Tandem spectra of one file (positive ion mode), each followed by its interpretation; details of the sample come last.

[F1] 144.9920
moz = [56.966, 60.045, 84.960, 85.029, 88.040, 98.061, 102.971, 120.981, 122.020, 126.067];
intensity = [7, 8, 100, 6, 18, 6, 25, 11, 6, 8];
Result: No annotation. Elutes at 0.9 min.

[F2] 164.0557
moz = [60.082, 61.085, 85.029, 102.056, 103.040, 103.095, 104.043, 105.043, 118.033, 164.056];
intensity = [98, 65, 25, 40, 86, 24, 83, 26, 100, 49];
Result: Tentative composition C5H10NO5+. This ion alone may not settle the call. Elutes at 1.0 min.

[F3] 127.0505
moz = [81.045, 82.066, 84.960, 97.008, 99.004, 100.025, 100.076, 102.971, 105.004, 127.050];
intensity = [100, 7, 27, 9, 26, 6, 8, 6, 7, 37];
ann = ["C4H5N2+", "", "", "", "", "", "", "", "", "C5H7N2O2+ precursor"]
Result: Tentatively 4-imidazoleacetic acid, O=C(O)Cc1cnc[nH]1 (C5H6N2O2, [M+H]+). Estimated probability 0.58. Elutes at 1.0 min.
Candidates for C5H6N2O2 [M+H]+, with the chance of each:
  0.58 4-imidazoleacetic acid, O=C(O)Cc1cnc[nH]1
  0.42 other

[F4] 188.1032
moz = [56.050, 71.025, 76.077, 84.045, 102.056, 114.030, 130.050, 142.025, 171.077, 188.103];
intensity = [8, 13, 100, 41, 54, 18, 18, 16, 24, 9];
ann = ["C3H6N+", "C2H3N2O+", "C3H10NO+", "C4H6NO+", "C4H8NO2+", "C3H4N3O2+", "C5H8NO3+", "", "C7H11N2O3+", "C7H14N3O3+ precursor"]
Result: Tentatively Glutamine, NC(=O)CCC(N)C(=O)O (C5H10N2O3, [M+CH3CN+H]+). This ion alone may not settle the call. Estimated probability 0.50. Elutes at 0.9 min.

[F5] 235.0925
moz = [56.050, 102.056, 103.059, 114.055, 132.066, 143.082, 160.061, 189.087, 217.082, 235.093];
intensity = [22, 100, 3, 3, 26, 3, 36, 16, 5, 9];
ann = ["C3H6N+", "C4H8NO2+ (*CCNCC(=O)O)", "", "", "C5H10NO3+", "", "C6H10NO4+ (*CCN(CC(=O)O)CC(=O)O)", "C7H13N2O4+", "C8H13N2O5+", "C8H15N2O6+ precursor"]
Result: Likely Ethylenediaminetriacetic acid, O=C(O)CNCCN(CC(=O)O)CC(=O)O (C8H14N2O6, [M+H]+). Class: Carboxylic acids and derivatives. Estimated probability 0.71. Elutes at 0.9 min.
Candidates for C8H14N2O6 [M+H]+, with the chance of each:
  0.71 Ethylenediaminetriacetic acid, O=C(O)CNCCN(CC(=O)O)CC(=O)O
  0.29 other

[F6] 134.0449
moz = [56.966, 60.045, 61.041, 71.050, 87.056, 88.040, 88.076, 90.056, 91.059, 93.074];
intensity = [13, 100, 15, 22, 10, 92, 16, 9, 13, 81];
ann = ["", "C2H6NO+", "", "", "", "C3H6NO2+", "", "C3H8NO2+", "", ""]
Result: Ion C4H8NO4+, likely [M+H]+ of C4H7NO4; structure open. Class: Carboxylic acids and derivatives. Estimated probability 0.82. Elutes at 1.0 min.
Candidates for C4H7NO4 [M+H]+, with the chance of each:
  0.06 Aspartic acid, NC(CC(=O)O)C(=O)O
  0.06 Iminodiacetic acid, O=C(O)CNCC(=O)O
  0.04 2-amino-3-hydroxy-4-oxobutanoic acid, NC(C(=O)O)C(O)C=O (in silico)
  0.03 3-amino-2-hydroxy-4-oxobutanoic acid, NC(C=O)C(O)C(=O)O (in silico)
  0.81 other

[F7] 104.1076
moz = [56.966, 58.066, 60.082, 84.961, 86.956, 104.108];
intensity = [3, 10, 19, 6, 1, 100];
ann = ["", "C3H8N+ dimethyliminium", "C3H10N+ protonated trimethylamine", "", "", "C5H14NO+ precursor"]
Result: Likely Choline, C[N+](C)(C)CCO (C5H14NO, [M]+). Class: Organonitrogen compounds. Estimated probability 0.82. Elutes at 0.9 min.
Candidates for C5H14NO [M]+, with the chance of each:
  0.82 Choline, C[N+](C)(C)CCO
  0.18 other

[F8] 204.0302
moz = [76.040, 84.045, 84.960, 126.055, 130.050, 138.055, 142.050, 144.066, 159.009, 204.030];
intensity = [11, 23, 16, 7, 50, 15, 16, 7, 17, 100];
ann = ["C2H6NO2+", "C4H6NO+", "", "", "C5H8NO3+", "", "", "", "C4H8NaO3S+", "C5H11NNaO4S+ precursor"]
Result: Likely methionine sulfone, CS(=O)(=O)CCC(N)C(=O)O (C5H11NO4S, [M+Na]+). Class: Carboxylic acids and derivatives. This ion alone may not settle the call. Estimated probability 0.80. Elutes at 0.9 min.

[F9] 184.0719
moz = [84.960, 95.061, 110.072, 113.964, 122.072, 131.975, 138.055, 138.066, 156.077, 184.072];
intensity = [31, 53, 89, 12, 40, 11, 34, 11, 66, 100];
ann = ["", "C5H7N2+", "C5H8N3+", "", "C6H8N3+", "", "", "C6H8N3O+", "C6H10N3O2+", "C7H10N3O3+ precursor"]
Result: Tentatively 2-formamido-3-(1H-imidazol-5-yl)propanoic acid, O=CNC(Cc1cnc[nH]1)C(=O)O (C7H9N3O3, [M+H]+). Class: Carboxylic acids and derivatives. Estimated probability 0.61. Elutes at 0.9 min.
Candidates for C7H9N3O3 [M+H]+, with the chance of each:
  0.61 2-formamido-3-(1H-imidazol-5-yl)propanoic acid, O=CNC(Cc1cnc[nH]1)C(=O)O
  0.39 other

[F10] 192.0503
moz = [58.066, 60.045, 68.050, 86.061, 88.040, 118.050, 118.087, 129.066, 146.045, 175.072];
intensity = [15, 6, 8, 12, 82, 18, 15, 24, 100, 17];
ann = ["C3H8N+", "C2H6NO+", "C4H6N+", "C4H8NO+", "C3H6NO2+", "C4H8NO3+", "", "", "C5H8NO4+", ""]
Result: Likely Nitrilotriacetic acid, O=C(O)CN(CC(=O)O)CC(=O)O (C6H9NO6, [M+H]+). Class: Carboxylic acids and derivatives. Estimated probability 0.84. Elutes at 0.9 min.
Candidates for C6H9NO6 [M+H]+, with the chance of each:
  0.84 Nitrilotriacetic acid, O=C(O)CN(CC(=O)O)CC(=O)O
  0.16 other

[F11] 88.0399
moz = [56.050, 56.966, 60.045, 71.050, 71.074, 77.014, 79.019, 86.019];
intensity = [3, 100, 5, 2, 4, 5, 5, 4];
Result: Tentative composition C3H6NO2+. Some main peaks are unassigned, so the spectrum may be mixed. Elutes at 1.0 min.

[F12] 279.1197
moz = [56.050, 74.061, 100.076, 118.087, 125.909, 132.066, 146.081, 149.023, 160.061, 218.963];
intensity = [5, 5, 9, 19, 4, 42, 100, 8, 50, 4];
ann = ["C3H6N+", "C3H8NO+", "C5H10NO+", "C5H12NO2+", "", "C5H10NO3+ (*CN(CCO)CC(=O)O)", "C6H12NO3+ (*CCN(CCO)CC(=O)O)", "C8H5O3+", "C6H10NO4+ (*CCN(CC(=O)O)CC(=O)O)", ""]
Result: Likely Hydroxyethylethylenediaminetriacetic acid, O=C(O)CN(CCO)CCN(CC(=O)O)CC(=O)O (C10H18N2O7, [M+H]+). Class: Carboxylic acids and derivatives. Estimated probability 0.80. Elutes at 1.0 min.
Candidates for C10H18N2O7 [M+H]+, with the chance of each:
  0.80 Hydroxyethylethylenediaminetriacetic acid, O=C(O)CN(CCO)CCN(CC(=O)O)CC(=O)O
  0.20 other

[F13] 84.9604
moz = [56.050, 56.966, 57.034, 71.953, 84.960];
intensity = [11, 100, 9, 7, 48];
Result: Likely inorganic or metal-containing ion. Estimated probability 0.80. Elutes at 1.0 min.

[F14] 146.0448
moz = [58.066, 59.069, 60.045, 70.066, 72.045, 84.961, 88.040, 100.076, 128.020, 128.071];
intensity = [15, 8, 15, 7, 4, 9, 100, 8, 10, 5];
ann = ["C3H8N+", "", "C2H6NO+", "", "C3H6NO+", "", "C3H6NO2+", "", "", ""]
Result: Tentative composition C5H8NO4+. Estimated probability 0.73. Elutes at 1.0 min.

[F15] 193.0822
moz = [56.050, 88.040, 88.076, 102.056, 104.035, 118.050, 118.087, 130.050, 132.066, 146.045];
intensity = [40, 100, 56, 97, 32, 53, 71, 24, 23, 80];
ann = ["C3H6N+", "C3H6NO2+", "C4H10NO+", "C4H8NO2+", "C3H6NO3+", "C4H8NO3+", "C5H12NO2+", "C5H8NO3+", "C5H10NO3+", "C5H8NO4+"]
Result: Ion C6H13N2O5+, likely [M+H]+ of C6H12N2O5; structure open. Class: Carboxylic acids and derivatives. Estimated probability 0.80. Elutes at 1.0 min.

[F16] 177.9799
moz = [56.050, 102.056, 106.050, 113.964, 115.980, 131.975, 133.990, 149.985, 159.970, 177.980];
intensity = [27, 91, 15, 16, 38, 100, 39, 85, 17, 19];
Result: Likely inorganic or metal-containing ion. Estimated probability 0.80. Elutes at 1.0 min.

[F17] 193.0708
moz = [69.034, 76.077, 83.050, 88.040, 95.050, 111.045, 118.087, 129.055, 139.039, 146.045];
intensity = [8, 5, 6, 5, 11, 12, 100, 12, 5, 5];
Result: The ion is C7H13O6+. Some main peaks are unassigned, so the spectrum may be mixed. Elutes at 0.9 min.

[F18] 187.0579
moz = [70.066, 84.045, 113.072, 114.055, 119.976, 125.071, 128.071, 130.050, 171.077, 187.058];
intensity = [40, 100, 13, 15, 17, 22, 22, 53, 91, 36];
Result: Small ions: 130.050 C5H8NO3+, 114.055 C5H8NO2+, 113.072 C5H9N2O+, 84.045 C4H6NO+. Often a marker: 84.045 (glutamate or glutamine fragment); isomers are possible. Elutes at 0.9 min.

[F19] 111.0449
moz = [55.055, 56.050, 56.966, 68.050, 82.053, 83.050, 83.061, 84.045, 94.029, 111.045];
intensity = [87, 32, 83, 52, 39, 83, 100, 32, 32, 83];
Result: Tentative composition C6H7O2+. A better scan would help confirm this. Elutes at 0.9 min.

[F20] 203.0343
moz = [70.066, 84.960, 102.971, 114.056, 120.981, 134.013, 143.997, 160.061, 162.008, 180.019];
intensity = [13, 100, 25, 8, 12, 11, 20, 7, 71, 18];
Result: Probably not a sample metabolite as such: calcium adduct ion, CaC5H11N2O4+. Estimated probability 0.66. Elutes at 1.0 min.

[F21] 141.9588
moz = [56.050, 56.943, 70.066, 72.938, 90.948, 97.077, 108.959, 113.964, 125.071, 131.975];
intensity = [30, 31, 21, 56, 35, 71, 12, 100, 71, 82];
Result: Likely inorganic or metal-containing ion. A better scan would help confirm this. Estimated probability 0.78. Elutes at 1.0 min.

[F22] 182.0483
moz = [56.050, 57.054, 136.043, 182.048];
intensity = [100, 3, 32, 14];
ann = ["C3H6N+", "", "C4H10NO2S+", "C5H12NO4S+ precursor"]
Result: Likely methionine sulfone, CS(=O)(=O)CCC(N)C(=O)O (C5H11NO4S, [M+H]+). Class: Carboxylic acids and derivatives. Estimated probability 0.86. Elutes at 0.9 min.
Candidates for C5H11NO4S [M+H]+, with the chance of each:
  0.86 methionine sulfone, CS(=O)(=O)CCC(N)C(=O)O
  0.14 other

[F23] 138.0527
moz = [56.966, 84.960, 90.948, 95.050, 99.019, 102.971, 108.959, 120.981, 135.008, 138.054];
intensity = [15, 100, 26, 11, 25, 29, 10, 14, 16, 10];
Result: Unknown. Elutes at 0.9 min.

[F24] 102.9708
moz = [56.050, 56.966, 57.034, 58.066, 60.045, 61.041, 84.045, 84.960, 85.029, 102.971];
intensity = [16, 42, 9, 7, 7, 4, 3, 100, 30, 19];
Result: Mass differences fit H2O to 84.960, CH2O2 to 56.966. Elutes at 1.0 min.

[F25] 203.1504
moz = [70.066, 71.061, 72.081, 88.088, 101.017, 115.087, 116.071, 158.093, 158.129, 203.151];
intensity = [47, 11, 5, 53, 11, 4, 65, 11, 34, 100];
ann = ["C4H8N+", "C3H7N2+", "C4H10N+", "C3H10N3+", "", "C5H11N2O+", "C5H10NO2+", "C6H12N3O2+", "C7H16N3O+", "C8H19N4O2+ precursor"]
Result: Tentatively Symmetric dimethylarginine, CN=C(NC)NCCCC(N)C(=O)O (C8H18N4O2, [M+H]+). Class: Carboxylic acids and derivatives. Estimated probability 0.53. Elutes at 1.0 min.
Candidates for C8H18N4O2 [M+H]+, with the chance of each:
  0.53 Symmetric dimethylarginine, CN=C(NC)NCCCC(N)C(=O)O
  0.12 N,N-dimethylarginine, [H]N=C(NCCCC(N)C(=O)O)N(C)C
  0.35 other

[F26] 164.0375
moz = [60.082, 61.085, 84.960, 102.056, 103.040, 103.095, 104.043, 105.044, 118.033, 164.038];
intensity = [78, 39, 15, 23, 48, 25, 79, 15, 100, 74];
ann = ["C3H10N+", "", "", "C4H8NO2+", "C4H7O3+", "", "", "", "C4H8NOS+", "C5H10NO3S+ precursor"]
Result: Tentative composition C5H10NO3S+. Class: Carboxylic acids and derivatives. Estimated probability 0.70. Elutes at 0.9 min.

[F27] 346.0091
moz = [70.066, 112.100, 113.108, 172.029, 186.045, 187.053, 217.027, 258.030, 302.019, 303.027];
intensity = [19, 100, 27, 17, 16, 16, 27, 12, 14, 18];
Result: Mass differences fit CO2 to 302.019. Small ions: 113.108 C6H13N2+, 70.066 C4H8N+. Often a marker: 70.066 (proline immonium); isomers are possible. Elutes at 1.0 min.

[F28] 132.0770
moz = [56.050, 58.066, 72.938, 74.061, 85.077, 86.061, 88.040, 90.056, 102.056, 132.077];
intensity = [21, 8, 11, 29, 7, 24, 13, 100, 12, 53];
ann = ["C3H6N+", "C3H8N+", "", "C3H8NO+", "", "", "C3H6NO2+", "C3H8NO2+", "", "C4H10N3O2+ precursor"]
Result: Likely Creatine, CN(CC(=O)O)C(=N)N (C4H9N3O2, [M+H]+). Class: Carboxylic acids and derivatives. Estimated probability 0.84. Elutes at 1.0 min.
Candidates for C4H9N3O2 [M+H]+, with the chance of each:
  0.84 Creatine, CN(CC(=O)O)C(=N)N
  0.16 other

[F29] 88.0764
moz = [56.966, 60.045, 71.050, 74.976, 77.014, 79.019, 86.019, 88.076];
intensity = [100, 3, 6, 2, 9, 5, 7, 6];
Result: Tentative composition C4H10NO+. Some main peaks are unassigned, so the spectrum may be mixed. Elutes at 0.9 min.

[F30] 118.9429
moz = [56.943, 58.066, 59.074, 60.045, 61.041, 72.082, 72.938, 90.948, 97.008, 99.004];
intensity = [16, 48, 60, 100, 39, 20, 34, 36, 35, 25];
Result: Mass differences fit CO to 90.948, CH2O2 to 72.938. Elutes at 0.9 min.

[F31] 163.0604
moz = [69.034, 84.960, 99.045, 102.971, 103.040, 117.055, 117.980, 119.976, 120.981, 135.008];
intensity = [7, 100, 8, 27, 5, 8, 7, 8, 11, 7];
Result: Tentative composition C6H11O5+. Some main peaks are unassigned, so the spectrum may be mixed. Elutes at 1.0 min.

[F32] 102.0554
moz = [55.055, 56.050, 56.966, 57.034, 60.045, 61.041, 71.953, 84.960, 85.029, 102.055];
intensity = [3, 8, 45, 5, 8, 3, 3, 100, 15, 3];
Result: The ion is C4H8NO2+. Possibly formed in the source. Some main peaks are unassigned, so the spectrum may be mixed. Elutes at 0.9 min.

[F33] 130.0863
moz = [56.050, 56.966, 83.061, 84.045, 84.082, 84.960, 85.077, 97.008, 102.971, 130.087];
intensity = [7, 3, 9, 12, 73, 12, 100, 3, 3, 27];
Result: Ion C6H12NO2+, likely [M+H]+ of C6H11NO2; structure open. Elutes at 0.9 min.

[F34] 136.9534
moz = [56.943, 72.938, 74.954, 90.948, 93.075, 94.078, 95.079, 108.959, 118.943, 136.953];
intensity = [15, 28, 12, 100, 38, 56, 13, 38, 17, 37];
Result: Likely inorganic or metal-containing ion. Estimated probability 0.80. Elutes at 0.9 min.

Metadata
Organism or sample type: Equus caballus
Study design: Plasma from Arabian horses with equine metabolic syndrome (obesity, hyperinsulinemia) and matched controls was profiled by untargeted LC-MS to find metabolic markers. Groups are control, EMS and EMS treated.
Health: equine metabolic syndrome (EMS treated group)
Method: dd-MS2 acquisition
Material: blood plasma
Title: Metabolomics Workbench ST000244 - GNPS - Metabolomic Diagnosis in Horse
Keywords: Metabolomics Workbench, ST000244, comparison
